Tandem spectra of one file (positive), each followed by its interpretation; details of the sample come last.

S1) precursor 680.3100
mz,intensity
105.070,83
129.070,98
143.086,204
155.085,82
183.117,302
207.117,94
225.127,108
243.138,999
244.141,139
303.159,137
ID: Fragments with one fitting formula: 155.085 C12H11+, 143.086 C11H11+, 129.070 C10H9+, 105.070 C8H9+. Retention 3.2 min.

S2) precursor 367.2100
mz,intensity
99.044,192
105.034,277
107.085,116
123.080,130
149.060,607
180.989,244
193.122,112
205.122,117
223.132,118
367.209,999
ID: Likely formula C20H30O6 ([M+H]+, ion C20H31O6+). This scan alone may not settle the call. (p = 0.70). Retention 3.2 min.
Annotated peaks: 99.044 C5H7O2+; 105.034 C7H5O+; 107.085 C8H11+; 123.080 C8H11O+; 149.060 C9H9O2+; 193.122 C12H17O2+; 205.122 C13H17O2+; 223.132 C13H19O3+; 367.209 C20H31O6+ precursor

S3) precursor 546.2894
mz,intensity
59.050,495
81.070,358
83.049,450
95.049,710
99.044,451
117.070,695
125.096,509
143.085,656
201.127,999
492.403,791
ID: Fragments with one fitting formula: 143.085 C11H11+, 117.070 C9H9+, 83.049 C5H7O+, 81.070 C6H9+, 59.050 C3H7O+. Retention 3.2 min.

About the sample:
Source: Homo sapiens
MS platform: Q Exactive
Study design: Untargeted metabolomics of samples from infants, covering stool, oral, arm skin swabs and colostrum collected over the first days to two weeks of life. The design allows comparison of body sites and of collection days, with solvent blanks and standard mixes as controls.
Material: oral cavity swab
Time: day 1
Method: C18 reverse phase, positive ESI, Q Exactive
Extract: ethanol-water (9:1)
